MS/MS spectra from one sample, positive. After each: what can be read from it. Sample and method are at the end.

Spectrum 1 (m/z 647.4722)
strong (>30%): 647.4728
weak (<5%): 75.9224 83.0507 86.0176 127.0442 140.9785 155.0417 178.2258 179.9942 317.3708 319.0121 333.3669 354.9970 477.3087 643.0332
The ion is C33H68NaO10+. Another ion of the same compound would help confirm this. CE 20.

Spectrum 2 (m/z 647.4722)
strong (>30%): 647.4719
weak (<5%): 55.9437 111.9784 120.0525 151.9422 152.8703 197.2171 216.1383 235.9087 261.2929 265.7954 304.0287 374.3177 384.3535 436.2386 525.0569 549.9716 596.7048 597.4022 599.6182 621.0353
The ion is C33H68NaO10+. Another ion of the same compound would help confirm this. CE 20.

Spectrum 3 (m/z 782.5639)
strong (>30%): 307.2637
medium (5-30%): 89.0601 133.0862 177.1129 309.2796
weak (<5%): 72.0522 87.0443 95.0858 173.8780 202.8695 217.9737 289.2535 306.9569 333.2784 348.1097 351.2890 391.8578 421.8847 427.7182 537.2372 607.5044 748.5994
Fragment formulas: 309.2796 C20H37O2+, 307.2637 C20H35O2+, 177.1129 C8H17O4+, 133.0862 C6H13O3+, 89.0601 C4H9O2+. Ion C40H80NO13+, likely [M+NH4]+ of C40H76O13; structure open. Confidence 0.76. CE 20.
Ranked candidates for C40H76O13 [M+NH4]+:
  20% CCCCCC=CCC=CCCCCCCCC(=O)OCCOCCOCCOCCOCCOCCOCCOCCOCCOCCOCCO (in silico)
  80% not listed

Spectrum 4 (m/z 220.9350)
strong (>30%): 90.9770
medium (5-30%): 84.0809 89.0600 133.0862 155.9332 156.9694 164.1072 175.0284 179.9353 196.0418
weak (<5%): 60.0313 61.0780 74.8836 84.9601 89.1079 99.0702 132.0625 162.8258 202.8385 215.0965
Likely inorganic or metal-containing ion. A better scan would help confirm this. Confidence 0.78. CE 25.

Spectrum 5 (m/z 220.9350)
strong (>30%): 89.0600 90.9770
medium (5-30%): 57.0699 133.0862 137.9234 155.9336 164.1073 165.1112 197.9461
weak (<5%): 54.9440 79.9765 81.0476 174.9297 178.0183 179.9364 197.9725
Likely inorganic or metal-containing ion. Confidence 0.80. CE 25.

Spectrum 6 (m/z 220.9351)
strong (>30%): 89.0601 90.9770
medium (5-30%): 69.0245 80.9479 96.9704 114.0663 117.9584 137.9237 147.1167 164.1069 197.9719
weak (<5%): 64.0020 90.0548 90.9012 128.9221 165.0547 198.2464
Likely inorganic or metal-containing ion. A better scan would help confirm this. Confidence 0.78. CE 25.

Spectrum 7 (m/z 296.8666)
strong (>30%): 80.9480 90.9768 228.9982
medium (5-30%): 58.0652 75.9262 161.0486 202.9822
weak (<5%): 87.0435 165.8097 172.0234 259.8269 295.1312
Likely inorganic or metal-containing ion. Confidence 0.80. CE 25.

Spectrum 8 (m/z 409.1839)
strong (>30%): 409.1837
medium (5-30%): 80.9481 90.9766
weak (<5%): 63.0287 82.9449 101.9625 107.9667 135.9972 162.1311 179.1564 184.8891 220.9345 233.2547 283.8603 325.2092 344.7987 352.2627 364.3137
The ion is C16H34KO9+. Another ion of the same compound would help confirm this. CE 25.

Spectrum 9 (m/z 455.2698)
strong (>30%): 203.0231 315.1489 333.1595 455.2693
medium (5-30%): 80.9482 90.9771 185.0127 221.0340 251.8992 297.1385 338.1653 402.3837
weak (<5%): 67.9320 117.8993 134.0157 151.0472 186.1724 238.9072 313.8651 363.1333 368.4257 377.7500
Candidate ion formulas, none certain: C21H45O6P2+, score 0.13. CE 25.

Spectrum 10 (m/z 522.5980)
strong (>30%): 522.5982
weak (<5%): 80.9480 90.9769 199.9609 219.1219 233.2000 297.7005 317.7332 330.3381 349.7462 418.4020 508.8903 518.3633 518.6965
The ion is C36H76N+. A better scan would help confirm this. CE 25.

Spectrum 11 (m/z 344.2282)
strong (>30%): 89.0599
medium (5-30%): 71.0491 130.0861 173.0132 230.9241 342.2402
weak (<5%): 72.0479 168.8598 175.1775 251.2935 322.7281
[M+NH4]+ of C14H30O8, probably heptaethylene glycol, OCCOCCOCCOCCOCCOCCOCCO. A better scan would help confirm this. Confidence 0.81. CE 60.
Ranked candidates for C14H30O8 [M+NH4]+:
  81% heptaethylene glycol, OCCOCCOCCOCCOCCOCCOCCO
  19% not listed

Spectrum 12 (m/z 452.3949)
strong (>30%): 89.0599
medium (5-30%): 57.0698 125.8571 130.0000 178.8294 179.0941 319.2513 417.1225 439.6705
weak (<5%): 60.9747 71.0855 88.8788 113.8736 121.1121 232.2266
Tentatively CCCCCCCCCCCCCCOCCOCCOCCOCCOCCO or a related isomer (C24H50O6, [M+NH4]+). A better scan would help confirm this. Confidence 0.52. CE 60.
Ranked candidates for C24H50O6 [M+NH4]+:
  52% CCCCCCCCCCCCCCOCCOCCOCCOCCOCCO
  48% not listed

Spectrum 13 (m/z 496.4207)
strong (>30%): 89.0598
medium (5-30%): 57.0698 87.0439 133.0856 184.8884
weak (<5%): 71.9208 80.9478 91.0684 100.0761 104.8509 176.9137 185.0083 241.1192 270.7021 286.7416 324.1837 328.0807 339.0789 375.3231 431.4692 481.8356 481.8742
The ion is C26H58NO7+. A better scan would help confirm this. Confidence 0.93. CE 60.
Ranked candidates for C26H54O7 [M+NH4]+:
  28% 3,6,9,12,15,18-Hexaoxadotriacontan-1-ol, CCCCCCCCCCCCCCOCCOCCOCCOCCOCCOCCO
  72% not listed

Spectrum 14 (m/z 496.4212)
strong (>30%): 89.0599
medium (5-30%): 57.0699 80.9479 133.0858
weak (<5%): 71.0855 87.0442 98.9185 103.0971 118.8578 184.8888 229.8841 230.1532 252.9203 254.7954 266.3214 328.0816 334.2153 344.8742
Fragment formulas: 87.0442 C4H7O2+, 57.0699 C4H9+. Tentatively 3,6,9,12,15,18-Hexaoxadotriacontan-1-ol, CCCCCCCCCCCCCCOCCOCCOCCOCCOCCOCCO or a related isomer (C26H54O7, [M+NH4]+). Confidence 0.63. CE 60.
Ranked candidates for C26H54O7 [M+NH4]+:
  63% 3,6,9,12,15,18-Hexaoxadotriacontan-1-ol, CCCCCCCCCCCCCCOCCOCCOCCOCCOCCOCCO
  37% not listed

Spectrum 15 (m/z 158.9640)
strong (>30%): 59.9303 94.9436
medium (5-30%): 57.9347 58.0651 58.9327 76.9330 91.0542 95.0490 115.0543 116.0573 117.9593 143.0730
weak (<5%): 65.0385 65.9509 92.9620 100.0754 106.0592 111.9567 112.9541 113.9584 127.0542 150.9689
Likely inorganic or metal-containing ion. Confidence 0.80. CE 80.

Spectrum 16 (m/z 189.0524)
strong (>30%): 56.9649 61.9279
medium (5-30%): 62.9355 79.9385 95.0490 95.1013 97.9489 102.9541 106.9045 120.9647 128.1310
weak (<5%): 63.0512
Likely inorganic or metal-containing ion. Confidence 0.80. CE 80.

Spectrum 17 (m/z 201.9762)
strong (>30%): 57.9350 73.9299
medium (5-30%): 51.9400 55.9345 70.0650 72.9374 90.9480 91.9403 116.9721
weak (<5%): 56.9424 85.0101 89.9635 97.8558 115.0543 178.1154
Likely inorganic or metal-containing ion. Confidence 0.80. CE 80.

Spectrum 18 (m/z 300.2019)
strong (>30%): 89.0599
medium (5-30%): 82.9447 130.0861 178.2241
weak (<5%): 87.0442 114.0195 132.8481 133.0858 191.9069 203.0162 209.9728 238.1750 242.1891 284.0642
Fragments: 89.0599 C4H9O2+, 87.0442 C4H7O2+. [M+NH4]+ of C12H26O7, probably Hexaethylene glycol, OCCOCCOCCOCCOCCOCCO. Likely class: Organooxygen compounds. Confidence 0.87. CE 50.
Ranked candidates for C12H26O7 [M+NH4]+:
  87% Hexaethylene glycol, OCCOCCOCCOCCOCCOCCO
  13% not listed

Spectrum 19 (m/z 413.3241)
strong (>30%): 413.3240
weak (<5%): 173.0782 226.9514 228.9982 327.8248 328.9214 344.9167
The ion is C22H46NaO5+. Another ion of the same compound would help confirm this. CE 10.

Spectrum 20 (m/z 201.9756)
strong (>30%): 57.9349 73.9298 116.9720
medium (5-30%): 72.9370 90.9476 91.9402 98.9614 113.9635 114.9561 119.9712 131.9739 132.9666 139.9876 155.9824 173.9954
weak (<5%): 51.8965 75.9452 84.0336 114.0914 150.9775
Likely inorganic or metal-containing ion. Confidence 0.80. CE 50.

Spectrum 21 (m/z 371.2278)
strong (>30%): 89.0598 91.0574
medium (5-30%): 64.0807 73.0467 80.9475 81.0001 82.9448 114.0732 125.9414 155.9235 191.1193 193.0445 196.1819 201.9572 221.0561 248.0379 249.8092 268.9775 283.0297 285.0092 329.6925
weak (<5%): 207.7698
The ion is C16H35O9+. A better scan would help confirm this. Some main peaks are unassigned, so the spectrum may be mixed. CE 50.

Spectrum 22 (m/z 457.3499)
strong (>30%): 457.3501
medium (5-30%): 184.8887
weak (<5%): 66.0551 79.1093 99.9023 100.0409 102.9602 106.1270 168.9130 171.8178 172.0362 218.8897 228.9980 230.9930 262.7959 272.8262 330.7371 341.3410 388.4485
Tentative composition C24H50NaO6+. Another ion of the same compound would help confirm this. CE 40.

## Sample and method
Study organism: Homo sapiens
Dataset: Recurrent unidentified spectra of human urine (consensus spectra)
